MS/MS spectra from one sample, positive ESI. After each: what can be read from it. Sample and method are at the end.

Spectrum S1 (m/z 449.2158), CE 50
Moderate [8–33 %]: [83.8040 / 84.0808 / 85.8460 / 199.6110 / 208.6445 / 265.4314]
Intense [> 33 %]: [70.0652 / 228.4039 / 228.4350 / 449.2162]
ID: Ion formula C20H34KN4O5+; adduct and structure open. Another ion of the same compound would help confirm this. Some main peaks are unassigned, so the spectrum may be mixed. Elutes at 5.3 min.

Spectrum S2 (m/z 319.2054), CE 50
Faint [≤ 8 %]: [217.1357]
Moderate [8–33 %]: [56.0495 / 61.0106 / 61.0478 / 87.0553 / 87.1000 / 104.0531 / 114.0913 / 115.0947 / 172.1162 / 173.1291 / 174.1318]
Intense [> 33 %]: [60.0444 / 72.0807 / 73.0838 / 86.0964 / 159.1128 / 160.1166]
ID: Likely formula C14H27N3O5 ([M+H]+, ion C14H28N3O5+). What was isolated is the M+1 isotope of that ion. Elutes at 5.3 min.

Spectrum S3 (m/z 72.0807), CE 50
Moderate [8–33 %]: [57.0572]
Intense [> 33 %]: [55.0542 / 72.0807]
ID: Ion formula C4H10N+; adduct and structure open. May be an in-source fragment. Elutes at 5.3 min.
Peak formulas, by exact mass: 72.0807 C4H10N+ precursor | 55.0542 C4H7+ loss of NH3

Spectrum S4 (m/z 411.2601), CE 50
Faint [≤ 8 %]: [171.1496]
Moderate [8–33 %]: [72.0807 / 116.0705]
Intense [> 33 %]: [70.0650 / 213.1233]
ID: Tentatively CC(C)C(N)C(=O)NC(C(=O)N1CCCC1C(=O)N1CCCC1C(=O)O)C(C)C or a related isomer (C20H34N4O5, [M+H]+). Likely class: Polypeptides. Elutes at 5.3 min.
Peak formulas, by exact mass: 213.1233 C10H17N2O3+ | 171.1496 C9H19N2O+ | 116.0705 C5H10NO2+ | 72.0807 C4H10N+ | 70.0650 C4H8N+
Structure candidates for C20H34N4O5 [M+H]+, most likely first: CC(C)C(N)C(=O)NC(C(=O)N1CCCC1C(=O)N1CCCC1C(=O)O)C(C)C, p=0.56 | not listed, p=0.44

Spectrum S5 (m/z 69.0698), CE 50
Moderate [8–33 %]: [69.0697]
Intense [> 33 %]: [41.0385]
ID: Ion formula C5H9+; adduct and structure open. Elutes at 5.3 min.
Peak formulas, by exact mass: 69.0697 C5H9+ precursor | 41.0385 C3H5+ loss of C2H4
Structure candidates for C5H10O [M+H-H2O]+, most likely first: 2-methyl-3-buten-2-ol, C=CC(C)(C)O, p=0.16 | 1-methylcyclobutan-1-ol, CC1(O)CCC1, p=0.03 | not listed, p=0.81

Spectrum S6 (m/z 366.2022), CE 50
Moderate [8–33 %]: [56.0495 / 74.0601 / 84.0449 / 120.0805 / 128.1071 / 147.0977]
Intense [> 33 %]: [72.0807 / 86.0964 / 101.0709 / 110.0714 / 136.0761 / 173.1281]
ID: Tentatively Thr-Val-Phe, CC(C)C(NC(=O)C(N)C(C)O)C(=O)NC(Cc1ccccc1)C(=O)O or a related isomer (C18H27N3O5, [M+H]+). Elutes at 5.3 min.
Peak formulas, by exact mass: 173.1281 C8H17N2O2+ | 136.0761 C8H10NO+ | 128.1071 C7H14NO+ | 120.0805 C8H10N+ | 110.0714 C5H8N3+ | 101.0709 C4H9N2O+ | 86.0964 C5H12N+ | 84.0449 C4H6NO+ | 74.0601 C3H8NO+ | 72.0807 C4H10N+ | 56.0495 C3H6N+
Structure candidates for C18H27N3O5 [M+H]+, most likely first: Thr-Val-Phe, CC(C)C(NC(=O)C(N)C(C)O)C(=O)NC(Cc1ccccc1)C(=O)O, p=0.21 | not listed, p=0.79

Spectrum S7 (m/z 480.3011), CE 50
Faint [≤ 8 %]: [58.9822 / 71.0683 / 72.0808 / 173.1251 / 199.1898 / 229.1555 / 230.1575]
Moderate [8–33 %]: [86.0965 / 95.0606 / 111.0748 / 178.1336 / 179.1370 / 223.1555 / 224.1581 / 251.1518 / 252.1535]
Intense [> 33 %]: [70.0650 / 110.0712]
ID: Ion formula C23H39N6O5+; adduct and structure open. Likely class: Polypeptides. What was isolated is the M+1 isotope of that ion. Elutes at 5.3 min.

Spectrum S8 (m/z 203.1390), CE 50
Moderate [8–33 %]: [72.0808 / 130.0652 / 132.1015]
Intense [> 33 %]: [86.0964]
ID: Likely formula C9H18N2O3 ([M+H]+, ion C9H19N2O3+). Likely class: Carboxylic acids and derivatives. Elutes at 5.3 min.
Peak formulas, by exact mass: 132.1015 C6H14NO2+ loss of C3H5NO | 86.0964 C5H12N+ | 72.0808 C4H10N+
Structure candidates for C9H18N2O3 [M+H]+, most likely first: Ala-Ile, CCC(C)C(NC(=O)C(C)N)C(=O)O, p=0.29 | Leu-ala, CC(C)CC(N)C(=O)NC(C)C(=O)O, p=0.06 | Ala-Leu, CC(C)CC(NC(=O)C(C)N)C(=O)O, p=0.06 | not listed, p=0.59

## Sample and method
Organism or sample type: Escherichia coli
Instrument: Thermo Orbitrap Exploris 240
Run details: time: 4 h; strain: clinical isolate; material: culture supernatant; dose: 4x MIC
Dataset: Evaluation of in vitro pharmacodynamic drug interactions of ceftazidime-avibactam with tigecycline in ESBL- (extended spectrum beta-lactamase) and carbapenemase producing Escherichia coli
